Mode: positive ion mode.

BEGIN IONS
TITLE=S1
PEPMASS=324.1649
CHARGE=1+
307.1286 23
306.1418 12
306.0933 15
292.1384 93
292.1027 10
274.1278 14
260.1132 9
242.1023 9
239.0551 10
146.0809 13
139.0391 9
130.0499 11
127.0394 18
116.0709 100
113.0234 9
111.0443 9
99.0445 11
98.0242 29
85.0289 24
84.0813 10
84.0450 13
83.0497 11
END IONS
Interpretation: Fragments with one fitting formula: 139.0391 C7H7O3+, 130.0499 C5H8NO3+, 127.0394 C6H7O3+, 116.0709 C5H10NO2+, 113.0234 C5H5O3+, 111.0443 C6H7O2+, 99.0445 C5H7O2+, 98.0242 C4H4NO2+, 85.0289 C4H5O2+, 84.0813 C5H10N+, 84.0450 C4H6NO+, 83.0497 C5H7O+. No formula scored well. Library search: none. tR 1.8 min.

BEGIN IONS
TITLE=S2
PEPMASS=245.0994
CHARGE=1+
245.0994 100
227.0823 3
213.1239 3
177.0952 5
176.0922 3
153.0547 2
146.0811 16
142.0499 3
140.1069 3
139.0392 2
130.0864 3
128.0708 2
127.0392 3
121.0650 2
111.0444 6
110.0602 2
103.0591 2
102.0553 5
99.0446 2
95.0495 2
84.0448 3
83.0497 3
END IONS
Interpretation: Fragments with one fitting formula: 140.1069 C8H14NO+, 128.0708 C6H10NO2+, 121.0650 C8H9O+, 110.0602 C6H8NO+, 102.0553 C4H8NO2+, 95.0495 C6H7O+, 84.0448 C4H6NO+, 83.0497 C5H7O+. Possible markers: 84.0448 (glutamate or glutamine fragment). No formula scored well. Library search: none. tR 1.8 min.

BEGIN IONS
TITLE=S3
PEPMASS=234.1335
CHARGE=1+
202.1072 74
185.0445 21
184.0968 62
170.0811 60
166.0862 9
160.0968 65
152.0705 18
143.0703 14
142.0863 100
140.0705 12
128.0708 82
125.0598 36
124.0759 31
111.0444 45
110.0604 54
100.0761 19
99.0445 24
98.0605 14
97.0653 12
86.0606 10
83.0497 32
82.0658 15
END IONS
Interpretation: Tentatively N-(4-hydroxy-2,5-dimethoxy-6-methyloxan-3-yl)acetamide, COC1OC(C)C(OC)C(O)C1NC(C)=O or a related isomer (C10H19NO5, [M+H]+). Class: Organooxygen compounds. Confidence 0.51. tR 1.9 min.
Fragment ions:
  m/z 82.0658 C5H8N+
  m/z 83.0497 C5H7O+
  m/z 86.0606 C4H8NO+
  m/z 97.0653 C6H9O+
  m/z 98.0605 C5H8NO+
  m/z 99.0445 C5H7O2+
  m/z 100.0761 C5H10NO+
  m/z 110.0604 C6H8NO+
  m/z 111.0444 C6H7O2+
  m/z 124.0759 C7H10NO+
  m/z 125.0598 C7H9O2+
  m/z 128.0708 C6H10NO2+
  m/z 140.0705 C7H10NO2+ (C3H10O3 lost)
  m/z 142.0863 C7H12NO2+ (C3H8O3 lost)
  m/z 143.0703 C7H11O3+ (C3H9NO2 lost)
  m/z 152.0705 C8H10NO2+ (C2H10O3 lost)
  m/z 160.0968 C7H14NO3+ (C3H6O2 lost)
  m/z 166.0862 C9H12NO2+ (CH8O3 lost)
  m/z 170.0811 C8H12NO3+ (C2H8O2 lost)
  m/z 184.0968 C9H14NO3+ (CH6O2 lost)
  m/z 202.1072 C9H16NO4+ (CH4O lost)

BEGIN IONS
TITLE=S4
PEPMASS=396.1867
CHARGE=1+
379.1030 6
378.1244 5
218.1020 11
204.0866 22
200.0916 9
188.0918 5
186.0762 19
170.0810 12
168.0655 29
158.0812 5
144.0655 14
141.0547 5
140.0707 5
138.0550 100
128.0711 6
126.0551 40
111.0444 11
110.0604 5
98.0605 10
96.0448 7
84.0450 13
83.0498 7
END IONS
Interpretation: Tentatively COC1OC(C)C(OC2OC(CO)C(O)C(OC)C2NC(C)=O)C(O)C1O or a related isomer (C16H29NO10, [M+H]+). Class: Organooxygen compounds. Confidence 0.51. tR 1.9 min.
Fragment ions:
  m/z 83.0498 C5H7O+
  m/z 84.0450 C4H6NO+
  m/z 96.0448 C5H6NO+
  m/z 98.0605 C5H8NO+
  m/z 110.0604 C6H8NO+
  m/z 111.0444 C6H7O2+
  m/z 126.0551 C6H8NO2+
  m/z 128.0711 C6H10NO2+
  m/z 138.0550 C7H8NO2+
  m/z 140.0707 C7H10NO2+
  m/z 141.0547 C7H9O3+
  m/z 144.0655 C6H10NO3+
  m/z 158.0812 C7H12NO3+
  m/z 168.0655 C8H10NO3+
  m/z 170.0810 C8H12NO3+
  m/z 186.0762 C8H12NO4+
  m/z 188.0918 C8H14NO4+
  m/z 200.0916 C9H14NO4+
  m/z 204.0866 C8H14NO5+
  m/z 218.1020 C9H16NO5+

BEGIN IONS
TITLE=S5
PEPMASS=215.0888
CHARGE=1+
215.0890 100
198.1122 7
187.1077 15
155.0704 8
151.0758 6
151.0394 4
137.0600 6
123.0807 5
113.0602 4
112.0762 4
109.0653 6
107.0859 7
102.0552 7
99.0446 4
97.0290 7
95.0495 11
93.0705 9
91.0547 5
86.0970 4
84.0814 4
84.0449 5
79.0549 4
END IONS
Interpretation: Fragments with one fitting formula: 91.0547 C7H7+, 79.0549 C6H7+. Possible markers: 91.0547 (benzyl or tropylium). No formula scored well. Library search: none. tR 1.9 min.

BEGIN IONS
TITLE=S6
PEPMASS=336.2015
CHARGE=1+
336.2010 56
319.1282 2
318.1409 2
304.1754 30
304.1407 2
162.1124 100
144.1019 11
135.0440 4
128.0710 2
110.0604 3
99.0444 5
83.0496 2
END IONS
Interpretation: Ion C15H30NO7+, likely [M+H]+ of C15H29NO7; structure open. Confidence 0.73. tR 1.9 min.
Fragment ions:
  m/z 99.0444 C5H7O2+
  m/z 144.1019 C7H14NO2+
  m/z 162.1124 C7H16NO3+
  m/z 336.2010 precursor

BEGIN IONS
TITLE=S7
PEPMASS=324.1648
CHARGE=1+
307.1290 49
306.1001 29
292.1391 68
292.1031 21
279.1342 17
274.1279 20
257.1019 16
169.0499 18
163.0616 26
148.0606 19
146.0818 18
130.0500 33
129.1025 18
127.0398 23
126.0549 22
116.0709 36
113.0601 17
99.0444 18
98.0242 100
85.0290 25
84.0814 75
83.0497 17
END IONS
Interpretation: Precursor loses CH4O to 292.1391. Fragments with one fitting formula: 163.0616 C7H7N4O+, 148.0606 C5H10NO4+, 146.0818 C6H12NO3+, 130.0500 C5H8NO3+, 129.1025 C6H13N2O+, 127.0398 C6H7O3+, 116.0709 C5H10NO2+, 113.0601 C6H9O2+, 99.0444 C5H7O2+, 98.0242 C4H4NO2+, 85.0290 C4H5O2+, 84.0814 C5H10N+, 83.0497 C5H7O+. Possible markers: 84.0814 (lysine or pipecolate immonium). No formula scored well. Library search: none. tR 1.9 min.

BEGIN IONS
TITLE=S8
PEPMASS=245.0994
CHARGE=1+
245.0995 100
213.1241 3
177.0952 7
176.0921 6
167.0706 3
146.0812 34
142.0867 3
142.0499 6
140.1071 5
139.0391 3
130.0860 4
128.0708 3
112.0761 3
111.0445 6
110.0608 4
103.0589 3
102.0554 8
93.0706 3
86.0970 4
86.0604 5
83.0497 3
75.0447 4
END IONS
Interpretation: Fragments with one fitting formula: 142.0867 C7H12NO2+, 140.1071 C8H14NO+, 128.0708 C6H10NO2+, 112.0761 C6H10NO+, 102.0554 C4H8NO2+, 93.0706 C7H9+, 86.0604 C4H8NO+, 83.0497 C5H7O+, 75.0447 C3H7O2+. No formula scored well. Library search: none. tR 2.0 min.

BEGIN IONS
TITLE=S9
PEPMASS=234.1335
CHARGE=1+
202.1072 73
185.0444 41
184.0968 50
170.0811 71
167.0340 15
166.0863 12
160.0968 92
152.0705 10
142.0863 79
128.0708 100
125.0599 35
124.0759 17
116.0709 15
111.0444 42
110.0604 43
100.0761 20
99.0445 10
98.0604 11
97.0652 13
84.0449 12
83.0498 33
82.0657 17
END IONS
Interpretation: Tentatively N-(4-hydroxy-2,5-dimethoxy-6-methyloxan-3-yl)acetamide, COC1OC(C)C(OC)C(O)C1NC(C)=O or a related isomer (C10H19NO5, [M+H]+). Class: Organooxygen compounds. Confidence 0.50. tR 2.0 min.
Fragment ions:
  m/z 82.0657 C5H8N+
  m/z 83.0498 C5H7O+
  m/z 84.0449 C4H6NO+
  m/z 97.0652 C6H9O+
  m/z 98.0604 C5H8NO+
  m/z 99.0445 C5H7O2+
  m/z 100.0761 C5H10NO+
  m/z 110.0604 C6H8NO+
  m/z 111.0444 C6H7O2+
  m/z 116.0709 C5H10NO2+
  m/z 124.0759 C7H10NO+
  m/z 125.0599 C7H9O2+
  m/z 128.0708 C6H10NO2+
  m/z 142.0863 C7H12NO2+ (C3H8O3 lost)
  m/z 152.0705 C8H10NO2+ (C2H10O3 lost)
  m/z 160.0968 C7H14NO3+ (C3H6O2 lost)
  m/z 166.0863 C9H12NO2+ (CH8O3 lost)
  m/z 170.0811 C8H12NO3+ (C2H8O2 lost)
  m/z 184.0968 C9H14NO3+ (CH6O2 lost)
  m/z 202.1072 C9H16NO4+ (CH4O lost)

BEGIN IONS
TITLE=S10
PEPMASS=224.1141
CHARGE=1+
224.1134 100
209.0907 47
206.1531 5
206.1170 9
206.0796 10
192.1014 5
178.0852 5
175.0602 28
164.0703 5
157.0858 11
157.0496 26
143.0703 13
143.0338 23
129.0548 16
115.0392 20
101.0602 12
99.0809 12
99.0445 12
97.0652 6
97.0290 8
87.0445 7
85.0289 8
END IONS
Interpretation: Ion C9H14N5O2+, likely [M+H]+ of C9H13N5O2; structure open. This scan alone may not settle the call. Confidence 0.75. tR 2.0 min.
Fragment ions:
  m/z 85.0289 C4H5O2+
  m/z 87.0445 C4H7O2+
  m/z 97.0290 C5H5O2+
  m/z 97.0652 C6H9O+
  m/z 99.0445 C5H7O2+
  m/z 99.0809 C6H11O+
  m/z 101.0602 C5H9O2+
  m/z 178.0852 C8H10N4O+•
  m/z 206.0796 C9H10N4O2+•
  m/z 209.0907 C8H11N5O2+•
  m/z 224.1134 precursor
Chance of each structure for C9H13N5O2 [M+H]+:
  8-(dimethylamino)-3,7-dimethylpurine-2,6-dione, CN(C)c1nc2c(c(=O)[nH]c(=O)n2C)n1C (10%)
  not listed (90%)

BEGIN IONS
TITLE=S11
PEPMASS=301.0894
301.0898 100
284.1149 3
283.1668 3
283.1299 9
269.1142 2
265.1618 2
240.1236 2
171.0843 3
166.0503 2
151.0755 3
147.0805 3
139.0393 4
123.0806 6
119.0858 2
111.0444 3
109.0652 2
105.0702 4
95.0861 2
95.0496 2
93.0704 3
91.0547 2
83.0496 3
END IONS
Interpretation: Fragments with one fitting formula: 147.0805 C10H11O+, 139.0393 C7H7O3+, 123.0806 C8H11O+, 119.0858 C9H11+, 111.0444 C6H7O2+, 109.0652 C7H9O+, 105.0702 C8H9+, 95.0861 C7H11+, 95.0496 C6H7O+, 93.0704 C7H9+, 91.0547 C7H7+, 83.0496 C5H7O+. Possible markers: 91.0547 (benzyl or tropylium). No formula scored well. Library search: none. tR 2.0 min.

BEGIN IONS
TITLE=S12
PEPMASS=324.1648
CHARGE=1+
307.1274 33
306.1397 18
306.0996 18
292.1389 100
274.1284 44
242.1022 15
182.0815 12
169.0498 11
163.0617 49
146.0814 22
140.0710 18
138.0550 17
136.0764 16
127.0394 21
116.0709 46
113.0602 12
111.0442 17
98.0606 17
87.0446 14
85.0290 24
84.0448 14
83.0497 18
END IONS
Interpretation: Precursor loses CH4O to 292.1389. Fragments with one fitting formula: 146.0814 C6H12NO3+, 140.0710 C7H10NO2+, 138.0550 C7H8NO2+, 136.0764 C8H10NO+, 127.0394 C6H7O3+, 116.0709 C5H10NO2+, 113.0602 C6H9O2+, 111.0442 C6H7O2+, 98.0606 C5H8NO+, 87.0446 C4H7O2+, 85.0290 C4H5O2+, 84.0448 C4H6NO+, 83.0497 C5H7O+. Possible markers: 136.0764 (tyrosine immonium). No formula scored well. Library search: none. tR 2.0 min.

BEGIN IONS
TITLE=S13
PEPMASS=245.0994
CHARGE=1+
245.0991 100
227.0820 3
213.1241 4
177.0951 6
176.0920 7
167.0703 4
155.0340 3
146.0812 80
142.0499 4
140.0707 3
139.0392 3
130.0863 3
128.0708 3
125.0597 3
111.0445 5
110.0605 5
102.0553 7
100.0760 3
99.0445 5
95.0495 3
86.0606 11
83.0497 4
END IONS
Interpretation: Ion formula C9H18NaO6+; adduct and structure open. This ion alone may not settle the call. tR 2.0 min.

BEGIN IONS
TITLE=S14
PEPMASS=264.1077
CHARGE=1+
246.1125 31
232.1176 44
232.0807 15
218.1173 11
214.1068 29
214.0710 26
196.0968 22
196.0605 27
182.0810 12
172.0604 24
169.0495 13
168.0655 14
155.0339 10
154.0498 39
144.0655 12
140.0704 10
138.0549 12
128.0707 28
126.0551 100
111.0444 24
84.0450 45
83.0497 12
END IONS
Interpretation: Ion C10H18NO7+, likely [M+H]+ of C10H17NO7; structure open. Confidence 0.86. tR 2.1 min.
Fragment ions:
  m/z 83.0497 C5H7O+
  m/z 84.0450 C4H6NO+
  m/z 111.0444 C6H7O2+
  m/z 126.0551 C6H8NO2+
  m/z 128.0707 C6H10NO2+
  m/z 138.0549 C7H8NO2+
  m/z 140.0704 C7H10NO2+
  m/z 144.0655 C6H10NO3+
  m/z 154.0498 C7H8NO3+
  m/z 155.0339 C7H7O4+
  m/z 168.0655 C8H10NO3+ (C2H8O4 lost)
  m/z 169.0495 C8H9O4+ (C2H9NO3 lost)
  m/z 172.0604 C7H10NO4+ (C3H8O3 lost)
  m/z 182.0810 C9H12NO3+ (CH6O4 lost)
  m/z 196.0605 C9H10NO4+ (CH8O3 lost)
  m/z 214.0710 C9H12NO5+ (CH6O2 lost)

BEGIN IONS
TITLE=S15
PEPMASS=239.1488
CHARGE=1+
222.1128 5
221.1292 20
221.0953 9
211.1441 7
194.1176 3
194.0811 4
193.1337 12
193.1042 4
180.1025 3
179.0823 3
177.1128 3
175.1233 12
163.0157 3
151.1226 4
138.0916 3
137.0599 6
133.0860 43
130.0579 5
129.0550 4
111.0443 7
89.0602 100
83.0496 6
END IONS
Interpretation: Candidate ion formulas, none certain: C10H23O6+ (46% of fragment height). Top candidate: [M+H]+ of C10H22O6. Under C10H23O6+: peaks explained: 137.0599 C8H9O2+, 133.0860 C6H13O3+, 111.0443 C6H7O2+, 89.0602 C4H9O2+, 83.0496 C5H7O+. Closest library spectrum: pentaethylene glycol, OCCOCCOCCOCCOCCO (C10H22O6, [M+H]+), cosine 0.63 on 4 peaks; too weak to name it. tR 2.1 min.

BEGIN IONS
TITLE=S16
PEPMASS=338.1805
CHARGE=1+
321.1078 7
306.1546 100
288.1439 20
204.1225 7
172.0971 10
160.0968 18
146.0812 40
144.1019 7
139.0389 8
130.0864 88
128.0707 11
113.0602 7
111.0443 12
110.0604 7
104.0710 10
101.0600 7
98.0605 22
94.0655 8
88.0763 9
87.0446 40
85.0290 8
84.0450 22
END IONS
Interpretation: Ion C14H28NO8+, likely [M+H]+ of C14H27NO8; structure open. Class: Organooxygen compounds. Confidence 0.99. tR 2.1 min.
Fragment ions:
  m/z 84.0450 C4H6NO+
  m/z 85.0290 C4H5O2+
  m/z 87.0446 C4H7O2+
  m/z 88.0763 C4H10NO+
  m/z 94.0655 C6H8N+
  m/z 98.0605 C5H8NO+
  m/z 101.0600 C5H9O2+
  m/z 104.0710 C4H10NO2+
  m/z 110.0604 C6H8NO+
  m/z 111.0443 C6H7O2+
  m/z 113.0602 C6H9O2+
  m/z 128.0707 C6H10NO2+
  m/z 130.0864 C6H12NO2+
  m/z 139.0389 C7H7O3+
  m/z 144.1019 C7H14NO2+
  m/z 146.0812 C6H12NO3+
  m/z 160.0968 C7H14NO3+
  m/z 172.0971 C8H14NO3+

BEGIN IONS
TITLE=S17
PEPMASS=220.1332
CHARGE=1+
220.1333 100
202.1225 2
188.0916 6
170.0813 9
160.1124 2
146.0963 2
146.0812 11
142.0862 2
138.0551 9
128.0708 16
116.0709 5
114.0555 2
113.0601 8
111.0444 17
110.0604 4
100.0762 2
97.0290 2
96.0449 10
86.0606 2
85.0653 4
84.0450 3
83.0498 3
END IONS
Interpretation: Ion C13H18NO2+, likely [M+H]+ of C13H17NO2; structure open. Confidence 0.79. tR 2.1 min.
Fragment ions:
  m/z 83.0498 C5H7O+
  m/z 84.0450 C4H6NO+
  m/z 85.0653 C5H9O+
  m/z 86.0606 C4H8NO+
  m/z 96.0449 C5H6NO+
  m/z 97.0290 C5H5O2+
  m/z 100.0762 C5H10NO+
  m/z 110.0604 C6H8NO+
  m/z 111.0444 C6H7O2+
  m/z 113.0601 C6H9O2+
  m/z 114.0555 C5H8NO2+
  m/z 116.0709 C5H10NO2+
  m/z 128.0708 C6H10NO2+ (C7H8 lost)
  m/z 138.0551 C7H8NO2+ (C6H10 lost)
  m/z 142.0862 C7H12NO2+ (C6H6 lost)
  m/z 146.0963 C10H12N+ (C3H6O2 lost)
  m/z 160.1124 C11H14N+ (C2H4O2 lost)
  m/z 202.1225 C13H16NO+ (H2O lost)
  m/z 220.1333 precursor

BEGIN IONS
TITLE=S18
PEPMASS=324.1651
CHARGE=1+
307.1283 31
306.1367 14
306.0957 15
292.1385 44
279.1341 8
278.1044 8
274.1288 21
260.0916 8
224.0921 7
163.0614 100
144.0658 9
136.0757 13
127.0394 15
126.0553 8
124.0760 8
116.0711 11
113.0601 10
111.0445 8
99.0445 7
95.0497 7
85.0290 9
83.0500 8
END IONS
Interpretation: Fragments with one fitting formula: 144.0658 C6H10NO3+, 127.0394 C6H7O3+, 124.0760 C7H10NO+, 116.0711 C5H10NO2+, 113.0601 C6H9O2+, 111.0445 C6H7O2+, 99.0445 C5H7O2+, 95.0497 C6H7O+, 85.0290 C4H5O2+. No formula scored well. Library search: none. tR 2.1 min.

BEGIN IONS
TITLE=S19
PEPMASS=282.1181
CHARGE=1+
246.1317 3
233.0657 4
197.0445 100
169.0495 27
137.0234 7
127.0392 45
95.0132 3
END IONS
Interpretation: Ion C10H20NO8+, likely [M+NH4]+ of C10H16O8; structure open. Confidence 0.89. tR 2.2 min.
Fragment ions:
  m/z 127.0392 C6H7O3+
  m/z 137.0234 C7H5O3+
  m/z 169.0495 C8H9O4+
  m/z 197.0445 C9H9O5+ (CH11NO3 lost)

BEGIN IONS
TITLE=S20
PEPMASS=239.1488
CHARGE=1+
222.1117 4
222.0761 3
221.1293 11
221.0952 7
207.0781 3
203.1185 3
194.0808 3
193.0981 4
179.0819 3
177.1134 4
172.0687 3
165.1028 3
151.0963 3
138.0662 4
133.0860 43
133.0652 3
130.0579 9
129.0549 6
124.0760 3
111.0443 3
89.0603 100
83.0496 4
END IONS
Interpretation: Candidate ion formulas, none certain: C10H23O6+ (39% of fragment height). Top candidate: [M+H]+ of C10H22O6. Under C10H23O6+: assigned ions: 133.0860 C6H13O3+, 129.0549 C6H9O3+, 89.0603 C4H9O2+. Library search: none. tR 2.2 min.

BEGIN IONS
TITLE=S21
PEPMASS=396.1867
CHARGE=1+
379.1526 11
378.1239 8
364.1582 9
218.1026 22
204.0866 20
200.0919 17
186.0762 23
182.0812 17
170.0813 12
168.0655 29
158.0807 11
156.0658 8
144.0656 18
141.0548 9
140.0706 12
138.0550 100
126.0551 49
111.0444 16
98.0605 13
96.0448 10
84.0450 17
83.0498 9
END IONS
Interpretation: Tentatively COC1OC(C)C(OC2OC(CO)C(O)C(OC)C2NC(C)=O)C(O)C1O or a related isomer (C16H29NO10, [M+H]+). Class: Organooxygen compounds. Confidence 0.50. tR 2.2 min.
Fragment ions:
  m/z 83.0498 C5H7O+
  m/z 84.0450 C4H6NO+
  m/z 96.0448 C5H6NO+
  m/z 98.0605 C5H8NO+
  m/z 111.0444 C6H7O2+
  m/z 126.0551 C6H8NO2+
  m/z 138.0550 C7H8NO2+
  m/z 140.0706 C7H10NO2+
  m/z 141.0548 C7H9O3+
  m/z 144.0656 C6H10NO3+
  m/z 156.0658 C7H10NO3+
  m/z 158.0807 C7H12NO3+
  m/z 168.0655 C8H10NO3+
  m/z 170.0813 C8H12NO3+
  m/z 182.0812 C9H12NO3+
  m/z 186.0762 C8H12NO4+
  m/z 200.0919 C9H14NO4+
  m/z 204.0866 C8H14NO5+
  m/z 218.1026 C9H16NO5+

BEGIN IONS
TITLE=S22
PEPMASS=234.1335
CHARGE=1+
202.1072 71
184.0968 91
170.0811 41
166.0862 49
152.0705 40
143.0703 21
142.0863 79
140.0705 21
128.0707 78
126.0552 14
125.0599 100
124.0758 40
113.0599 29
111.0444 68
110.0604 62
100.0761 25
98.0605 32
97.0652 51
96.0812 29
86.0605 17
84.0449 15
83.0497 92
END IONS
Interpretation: Tentatively N-(4-hydroxy-2,5-dimethoxy-6-methyloxan-3-yl)acetamide, COC1OC(C)C(OC)C(O)C1NC(C)=O or a related isomer (C10H19NO5, [M+H]+). Class: Organooxygen compounds. Confidence 0.51. tR 2.2 min.
Fragment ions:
  m/z 83.0497 C5H7O+
  m/z 84.0449 C4H6NO+
  m/z 86.0605 C4H8NO+
  m/z 96.0812 C6H10N+
  m/z 97.0652 C6H9O+
  m/z 98.0605 C5H8NO+
  m/z 100.0761 C5H10NO+
  m/z 110.0604 C6H8NO+
  m/z 111.0444 C6H7O2+
  m/z 113.0599 C6H9O2+
  m/z 124.0758 C7H10NO+
  m/z 125.0599 C7H9O2+
  m/z 126.0552 C6H8NO2+
  m/z 128.0707 C6H10NO2+
  m/z 140.0705 C7H10NO2+ (C3H10O3 lost)
  m/z 142.0863 C7H12NO2+ (C3H8O3 lost)
  m/z 143.0703 C7H11O3+ (C3H9NO2 lost)
  m/z 152.0705 C8H10NO2+ (C2H10O3 lost)
  m/z 166.0862 C9H12NO2+ (CH8O3 lost)
  m/z 170.0811 C8H12NO3+ (C2H8O2 lost)
  m/z 184.0968 C9H14NO3+ (CH6O2 lost)
  m/z 202.1072 C9H16NO4+ (CH4O lost)

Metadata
Source given for the study: environmental samples
Instrument: Q Exactive
Sample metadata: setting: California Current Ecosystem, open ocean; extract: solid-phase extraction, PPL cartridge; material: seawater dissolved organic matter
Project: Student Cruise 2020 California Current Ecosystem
